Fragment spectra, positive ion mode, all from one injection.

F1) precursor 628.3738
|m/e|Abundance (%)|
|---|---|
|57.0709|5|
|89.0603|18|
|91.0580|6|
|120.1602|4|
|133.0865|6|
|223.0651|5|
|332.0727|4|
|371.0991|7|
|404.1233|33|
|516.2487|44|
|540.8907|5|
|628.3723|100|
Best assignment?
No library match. Formula: undetermined. Low-mass fragments fit 133.0865 C6H13O3+, 89.0603 C4H9O2+. Commonly read as 89.0603 (polyethylene glycol unit), though other structures fit. RT = 22.2 min

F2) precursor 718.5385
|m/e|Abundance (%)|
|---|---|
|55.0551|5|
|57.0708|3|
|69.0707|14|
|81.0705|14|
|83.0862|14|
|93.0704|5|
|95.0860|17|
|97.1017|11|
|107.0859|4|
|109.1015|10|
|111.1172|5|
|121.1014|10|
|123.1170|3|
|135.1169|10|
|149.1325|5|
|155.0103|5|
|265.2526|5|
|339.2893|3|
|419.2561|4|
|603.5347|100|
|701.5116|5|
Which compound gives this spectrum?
Assigned ions: 95.0860 C7H11+, 83.0862 C6H11+, 81.0705 C6H9+, 69.0707 C5H9+. The ion is C39H77NO8P+. RT = 22.0 min

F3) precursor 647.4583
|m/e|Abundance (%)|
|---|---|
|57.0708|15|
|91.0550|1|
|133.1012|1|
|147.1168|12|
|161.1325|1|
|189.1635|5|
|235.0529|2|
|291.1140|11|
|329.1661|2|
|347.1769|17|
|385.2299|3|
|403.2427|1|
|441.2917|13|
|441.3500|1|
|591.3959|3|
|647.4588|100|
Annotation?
Peaks explained: 235.0529 C12H12O3P+, 147.1168 C11H15+, 91.0550 C7H7+, 57.0708 C4H9+. The ion is C42H64O3P+. Likely class: Benzene and substituted derivatives. RT = 22.2 min

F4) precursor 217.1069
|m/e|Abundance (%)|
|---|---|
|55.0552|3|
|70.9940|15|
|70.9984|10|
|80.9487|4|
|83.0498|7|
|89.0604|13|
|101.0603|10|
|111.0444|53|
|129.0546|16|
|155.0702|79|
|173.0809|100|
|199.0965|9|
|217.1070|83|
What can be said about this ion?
Fragment formulas: 173.0809 C8H13O4+, 155.0702 C8H11O3+, 129.0546 C6H9O3+, 111.0444 C6H7O2+. [M+H]+ of C10H16O5; best candidate, uncertain: Lactone G (AA-DEG), O=C1CCCCC(=O)OCCOCCO1. RT = 22.2 min.
Ranked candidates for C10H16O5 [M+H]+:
0.61 Lactone G (AA-DEG), O=C1CCCCC(=O)OCCOCCO1
0.39 none of these

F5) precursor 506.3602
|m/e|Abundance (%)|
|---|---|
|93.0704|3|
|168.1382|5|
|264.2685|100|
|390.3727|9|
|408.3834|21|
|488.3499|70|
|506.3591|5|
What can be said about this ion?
The ion is C26H53NO6P+. RT = 22.1 min

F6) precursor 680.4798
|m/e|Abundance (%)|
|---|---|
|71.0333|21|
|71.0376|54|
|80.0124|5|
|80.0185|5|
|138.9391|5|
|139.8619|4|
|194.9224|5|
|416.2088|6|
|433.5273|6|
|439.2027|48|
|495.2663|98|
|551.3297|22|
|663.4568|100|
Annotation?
Main product ions: 663.4568 C42H64O4P+, 551.3297 C34H48O4P+, 495.2663 C30H40O4P+. Tentative composition C42H67NO4P+. RT = 22.0 min

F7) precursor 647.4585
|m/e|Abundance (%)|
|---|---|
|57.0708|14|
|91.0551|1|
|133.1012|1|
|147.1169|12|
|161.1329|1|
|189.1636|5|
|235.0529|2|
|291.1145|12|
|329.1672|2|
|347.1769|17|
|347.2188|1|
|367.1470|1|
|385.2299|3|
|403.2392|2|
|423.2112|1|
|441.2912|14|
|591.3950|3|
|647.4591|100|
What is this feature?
Main product ions: 291.1145 C16H20O3P+, 147.1169 C11H15+, 57.0708 C4H9+. The ion is C42H64O3P+. RT = 22.0 min

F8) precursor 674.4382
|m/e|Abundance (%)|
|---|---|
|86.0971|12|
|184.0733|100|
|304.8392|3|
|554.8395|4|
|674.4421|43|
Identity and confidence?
Tentative composition C35H65NO9P+. Likely class: Glycerophospholipids. RT = 22.2 min

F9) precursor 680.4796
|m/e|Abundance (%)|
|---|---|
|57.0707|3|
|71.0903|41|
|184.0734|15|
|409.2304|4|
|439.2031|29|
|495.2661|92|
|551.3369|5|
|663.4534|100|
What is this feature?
Tentative composition C42H67NO4P+. RT = 22.2 min

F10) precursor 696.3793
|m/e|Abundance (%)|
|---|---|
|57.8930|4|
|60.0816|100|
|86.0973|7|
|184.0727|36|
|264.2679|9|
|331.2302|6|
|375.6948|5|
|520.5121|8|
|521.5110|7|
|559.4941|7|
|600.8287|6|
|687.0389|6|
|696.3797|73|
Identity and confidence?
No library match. Formula: undetermined. Low-mass fragments fit 86.0973 C5H12N+, 60.0816 C3H10N+. RT = 22.3 min

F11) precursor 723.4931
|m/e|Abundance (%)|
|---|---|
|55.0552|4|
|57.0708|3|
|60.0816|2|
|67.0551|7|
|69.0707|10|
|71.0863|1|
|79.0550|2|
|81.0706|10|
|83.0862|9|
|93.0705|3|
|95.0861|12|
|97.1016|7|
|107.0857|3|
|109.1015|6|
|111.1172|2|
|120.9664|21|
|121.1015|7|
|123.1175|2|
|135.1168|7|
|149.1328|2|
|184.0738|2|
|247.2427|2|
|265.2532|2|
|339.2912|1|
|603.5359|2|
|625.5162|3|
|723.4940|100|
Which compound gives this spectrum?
Tentative composition C39H73NaO8P+. Likely class: Glycerophospholipids. RT = 21.9 min

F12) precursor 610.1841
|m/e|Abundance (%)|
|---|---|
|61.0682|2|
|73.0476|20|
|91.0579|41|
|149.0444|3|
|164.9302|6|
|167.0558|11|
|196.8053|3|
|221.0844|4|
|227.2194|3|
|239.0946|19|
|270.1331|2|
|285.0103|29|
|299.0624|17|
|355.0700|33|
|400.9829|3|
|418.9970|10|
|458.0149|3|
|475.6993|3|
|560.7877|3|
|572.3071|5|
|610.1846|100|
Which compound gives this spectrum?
Reads as siloxane background ion. RT = 22.0 min

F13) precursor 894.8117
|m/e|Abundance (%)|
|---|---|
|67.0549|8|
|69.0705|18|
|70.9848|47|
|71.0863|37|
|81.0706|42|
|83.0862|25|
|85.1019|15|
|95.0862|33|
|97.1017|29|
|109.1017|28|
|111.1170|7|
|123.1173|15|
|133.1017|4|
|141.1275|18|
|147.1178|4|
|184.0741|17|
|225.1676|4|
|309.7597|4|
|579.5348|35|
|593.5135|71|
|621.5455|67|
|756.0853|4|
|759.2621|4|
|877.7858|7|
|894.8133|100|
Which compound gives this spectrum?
Fragment formulas: 621.5455 C39H73O5+, 579.5348 C37H71O4+, 81.0706 C6H9+, 71.0863 C5H11+. Ion C55H108NO7+, likely [M+NH4]+ of C55H104O7; structure open. Likely class: Glycerolipids. RT = 22.3 min.
Ranked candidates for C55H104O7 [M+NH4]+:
0.06 CCCCCCCCCCCCCCCCCC(=O)OC(COC(=O)CCCCCCCCCCCCCCC)COC(=O)CCCCCCCCCCCCCCCC1CO1 (in silico)
0.94 none of these

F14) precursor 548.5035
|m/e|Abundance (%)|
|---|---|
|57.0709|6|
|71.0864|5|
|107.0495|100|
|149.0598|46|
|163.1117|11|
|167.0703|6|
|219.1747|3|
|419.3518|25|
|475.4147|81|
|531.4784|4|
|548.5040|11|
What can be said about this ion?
Peaks explained: 475.4147 C31H55O3+, 149.0598 C9H9O2+, 107.0495 C7H7O+. [M+NH4]+ of C35H62O3; probably Irganox 1076, CCCCCCCCCCCCCCCCCCOC(=O)CCc1cc(C(C)(C)C)c(O)c(C(C)(C)C)c1 or a near isomer. RT = 22.0 min.
Ranked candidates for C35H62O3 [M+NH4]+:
0.75 Irganox 1076, CCCCCCCCCCCCCCCCCCOC(=O)CCc1cc(C(C)(C)C)c(O)c(C(C)(C)C)c1
0.03 octadecyl 3-(2,3-ditert-butyl-4-hydroxyphenyl)propanoate, CCCCCCCCCCCCCCCCCCOC(=O)CCc1ccc(O)c(C(C)(C)C)c1C(C)(C)C
0.22 none of these

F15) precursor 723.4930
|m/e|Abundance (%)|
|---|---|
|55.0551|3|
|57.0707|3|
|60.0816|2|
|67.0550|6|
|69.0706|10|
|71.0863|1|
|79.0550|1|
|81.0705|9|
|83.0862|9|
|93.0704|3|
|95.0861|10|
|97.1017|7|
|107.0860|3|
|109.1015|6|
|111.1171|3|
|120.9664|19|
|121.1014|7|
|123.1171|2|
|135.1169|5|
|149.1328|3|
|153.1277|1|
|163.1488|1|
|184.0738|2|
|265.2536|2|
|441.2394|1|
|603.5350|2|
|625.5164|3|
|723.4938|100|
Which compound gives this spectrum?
Tentative composition C39H73NaO8P+. RT = 22.3 min

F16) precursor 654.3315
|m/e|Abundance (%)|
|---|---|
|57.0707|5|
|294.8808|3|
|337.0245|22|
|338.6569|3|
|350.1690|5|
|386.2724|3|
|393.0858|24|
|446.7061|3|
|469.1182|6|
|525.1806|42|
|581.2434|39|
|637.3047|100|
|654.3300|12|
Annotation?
Assigned ions: 581.2434 C29H43O8P2+, 525.1806 C25H35O8P2+. Tentative composition C33H54NO8P2+. RT = 22.2 min

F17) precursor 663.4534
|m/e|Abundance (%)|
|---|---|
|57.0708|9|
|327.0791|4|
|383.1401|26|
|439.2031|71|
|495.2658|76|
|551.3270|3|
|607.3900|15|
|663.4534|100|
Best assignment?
The ion is C42H64O4P+. RT = 22.0 min

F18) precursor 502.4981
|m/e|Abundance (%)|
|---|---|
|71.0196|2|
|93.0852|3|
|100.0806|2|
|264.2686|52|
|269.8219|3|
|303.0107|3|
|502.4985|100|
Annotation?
Tentative composition C34H64NO+. RT = 21.9 min

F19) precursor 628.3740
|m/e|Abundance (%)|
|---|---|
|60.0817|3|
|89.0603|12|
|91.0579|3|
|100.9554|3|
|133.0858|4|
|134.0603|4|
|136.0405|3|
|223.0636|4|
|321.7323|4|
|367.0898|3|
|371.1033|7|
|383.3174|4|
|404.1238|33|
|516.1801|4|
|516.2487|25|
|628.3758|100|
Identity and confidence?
Fragments: 371.1033 C22H15N2O4+, 136.0405 C7H6NO2+, 134.0603 C8H8NO+. Ion C38H50N3O5+, likely [M+H]+ of C38H49N3O5; structure open. RT = 22.0 min

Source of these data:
MS platform: Q Exactive
Method: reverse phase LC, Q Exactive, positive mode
Run type: standard
Material: lipid standard mix
Project: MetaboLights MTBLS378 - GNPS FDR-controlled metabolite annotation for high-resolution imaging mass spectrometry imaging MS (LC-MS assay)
